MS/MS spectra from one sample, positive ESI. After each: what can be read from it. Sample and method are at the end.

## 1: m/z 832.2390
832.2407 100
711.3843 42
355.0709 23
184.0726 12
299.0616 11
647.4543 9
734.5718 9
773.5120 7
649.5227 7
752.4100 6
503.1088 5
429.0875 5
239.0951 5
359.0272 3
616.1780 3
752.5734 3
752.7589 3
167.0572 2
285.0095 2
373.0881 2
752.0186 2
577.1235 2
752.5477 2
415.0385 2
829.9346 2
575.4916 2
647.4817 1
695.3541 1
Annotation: Likely siloxane background ion. This scan alone may not settle the call. Retention 9.1 min.

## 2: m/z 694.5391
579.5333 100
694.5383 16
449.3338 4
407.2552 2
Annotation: Composition C37H77NO8P+; not identified further. Retention 9.5 min.

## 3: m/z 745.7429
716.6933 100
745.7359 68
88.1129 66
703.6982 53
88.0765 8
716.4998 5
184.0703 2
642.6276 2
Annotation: Neutral losses: C3H6 to 703.6982. Fragments with one fitting formula: 88.1129 C5H14N+, 88.0765 C4H10NO+. No formula scored well. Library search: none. Retention 9.3 min.

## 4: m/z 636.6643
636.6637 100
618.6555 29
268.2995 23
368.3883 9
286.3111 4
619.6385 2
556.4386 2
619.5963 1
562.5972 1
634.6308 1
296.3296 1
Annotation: Tentatively N-[(2S,3R)-3-hydroxyoctadecan-2-yl]tetracosanamide, CCCCCCCCCCCCCCCCCCCCCCCC(=O)NC(C)C(O)CCCCCCCCCCCCCCC or a related isomer (C42H85NO2, [M+H]+). Retention 9.4 min.
Ranked candidates for C42H85NO2 [M+H]+: 0.53 N-[(2S,3R)-3-hydroxyoctadecan-2-yl]tetracosanamide, CCCCCCCCCCCCCCCCCCCCCCCC(=O)NC(C)C(O)CCCCCCCCCCCCCCC | 0.05 N-(1-hydroxyoctadecan-2-yl)tetracosanamide, CCCCCCCCCCCCCCCCCCCCCCCC(=O)NC(CO)CCCCCCCCCCCCCCCC | 0.42 other
Peak assignments: 636.6637 precursor | 619.6385 C42H83O2+ (NH3 lost) | 618.6555 C42H84NO+ (H2O lost) | 368.3883 C24H50NO+ | 286.3111 C18H40NO+ | 268.2995 C18H38N+

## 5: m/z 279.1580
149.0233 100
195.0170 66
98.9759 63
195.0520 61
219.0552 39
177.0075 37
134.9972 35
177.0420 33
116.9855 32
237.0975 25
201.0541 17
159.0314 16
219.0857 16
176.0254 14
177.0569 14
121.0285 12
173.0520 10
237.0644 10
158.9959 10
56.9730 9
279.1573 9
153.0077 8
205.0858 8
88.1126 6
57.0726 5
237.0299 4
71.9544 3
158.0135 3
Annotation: Ion C16H23O4+, likely [M+H]+ of C16H22O4; structure open. Some main peaks are unassigned, so the spectrum may be mixed. Retention 9.5 min.

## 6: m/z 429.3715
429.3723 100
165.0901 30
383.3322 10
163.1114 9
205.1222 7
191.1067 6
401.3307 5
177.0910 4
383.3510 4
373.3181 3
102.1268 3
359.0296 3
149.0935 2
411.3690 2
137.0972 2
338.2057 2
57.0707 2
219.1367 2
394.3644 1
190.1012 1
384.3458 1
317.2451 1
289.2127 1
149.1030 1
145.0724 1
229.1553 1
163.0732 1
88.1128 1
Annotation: Tentative composition C29H49O2+. This scan alone may not settle the call. Retention 8.9 min.

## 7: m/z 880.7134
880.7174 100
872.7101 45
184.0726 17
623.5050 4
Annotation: Tentative composition C52H99NO7P+. Retention 9.1 min.

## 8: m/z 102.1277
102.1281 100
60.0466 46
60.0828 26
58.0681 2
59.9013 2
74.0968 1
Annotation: Tentative composition C6H16N+. Retention 9.5 min.

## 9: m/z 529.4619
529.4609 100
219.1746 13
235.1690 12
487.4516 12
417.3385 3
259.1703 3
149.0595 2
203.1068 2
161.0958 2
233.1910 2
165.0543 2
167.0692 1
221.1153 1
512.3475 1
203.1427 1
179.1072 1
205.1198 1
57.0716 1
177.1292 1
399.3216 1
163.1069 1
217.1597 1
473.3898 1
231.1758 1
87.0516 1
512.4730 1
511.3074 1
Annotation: Tentative composition C35H61O3+. Retention 9.0 min.
Ranked candidates for C35H60O3 [M+H]+: 0.12 CCCCCCCCCCCCCCCCCCOC(=O)C=Cc1cc(C(C)(C)C)c(O)c(C(C)(C)C)c1 | 0.88 other
Peak assignments: 529.4609 precursor | 487.4516 C33H59O2+ (C2H2O lost) | 417.3385 C27H45O3+ | 259.1703 C17H23O2+ | 235.1690 C15H23O2+ | 233.1910 C16H25O+ | 231.1758 C16H23O+ | 219.1746 C15H23O+ | 217.1597 C15H21O+ | 203.1427 C14H19O+ | 203.1068 C13H15O2+ | 179.1072 C11H15O2+ | 165.0543 C9H9O3+ | 161.0958 C11H13O+ | 149.0595 C9H9O2+

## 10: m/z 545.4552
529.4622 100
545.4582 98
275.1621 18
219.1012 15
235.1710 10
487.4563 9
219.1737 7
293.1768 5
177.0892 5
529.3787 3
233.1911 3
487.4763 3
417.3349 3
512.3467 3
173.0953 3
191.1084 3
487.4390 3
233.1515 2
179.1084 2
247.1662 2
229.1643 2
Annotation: Tentative composition C35H61O4+. Retention 9.0 min.

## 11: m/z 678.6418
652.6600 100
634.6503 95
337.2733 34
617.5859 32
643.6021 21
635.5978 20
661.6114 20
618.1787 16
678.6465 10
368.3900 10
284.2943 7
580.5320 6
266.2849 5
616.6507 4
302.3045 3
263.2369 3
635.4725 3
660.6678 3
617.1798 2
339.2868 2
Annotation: Tentative composition C43H84NO4+. Retention 9.1 min.
Peak assignments: 678.6465 precursor | 661.6114 C43H81O4+ (NH3 lost) | 643.6021 C43H79O3+ (H2O + NH3 lost) | 635.5978 C41H79O4+ (C2H5N lost) | 634.6503 C42H84NO2+ (CO2 lost) | 617.5859 C41H77O3+ (C2H7NO lost) | 580.5320 C36H70NO4+ (C7H14 lost) | 368.3900 C24H50NO+ | 337.2733 C21H37O3+ | 284.2943 C18H38NO+ | 266.2849 C18H36N+

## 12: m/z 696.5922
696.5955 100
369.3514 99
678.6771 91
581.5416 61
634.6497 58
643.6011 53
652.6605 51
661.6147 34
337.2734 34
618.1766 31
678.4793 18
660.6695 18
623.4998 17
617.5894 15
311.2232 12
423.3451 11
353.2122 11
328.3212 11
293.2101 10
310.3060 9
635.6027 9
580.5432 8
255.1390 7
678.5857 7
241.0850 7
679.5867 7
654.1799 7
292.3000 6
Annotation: Tentative composition C45H78NO4+. Retention 9.1 min.

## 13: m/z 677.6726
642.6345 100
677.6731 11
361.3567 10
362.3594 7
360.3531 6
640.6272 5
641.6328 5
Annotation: Likely inorganic or metal-containing ion. Retention 9.3 min.

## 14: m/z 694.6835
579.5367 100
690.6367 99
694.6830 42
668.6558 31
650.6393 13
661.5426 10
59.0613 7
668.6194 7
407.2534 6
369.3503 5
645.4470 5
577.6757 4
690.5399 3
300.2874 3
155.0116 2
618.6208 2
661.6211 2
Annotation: Likely inorganic or metal-containing ion. Retention 8.8 min.

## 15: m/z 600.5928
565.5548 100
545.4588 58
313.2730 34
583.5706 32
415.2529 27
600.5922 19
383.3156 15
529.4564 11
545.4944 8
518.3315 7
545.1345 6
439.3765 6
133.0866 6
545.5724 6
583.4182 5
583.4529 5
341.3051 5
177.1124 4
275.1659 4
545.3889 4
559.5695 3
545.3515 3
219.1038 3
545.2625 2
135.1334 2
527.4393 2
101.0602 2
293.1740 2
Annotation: Composition C37H78NO4+; not identified further. This scan alone may not settle the call. Retention 9.0 min.

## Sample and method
Organism or sample type: Mus musculus
Study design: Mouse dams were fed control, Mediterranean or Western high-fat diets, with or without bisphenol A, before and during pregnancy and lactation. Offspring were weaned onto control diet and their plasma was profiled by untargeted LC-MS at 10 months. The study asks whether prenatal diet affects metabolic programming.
Sample: treatment: maternal control diet, no BPA; time: 10 months; material: plasma
Study: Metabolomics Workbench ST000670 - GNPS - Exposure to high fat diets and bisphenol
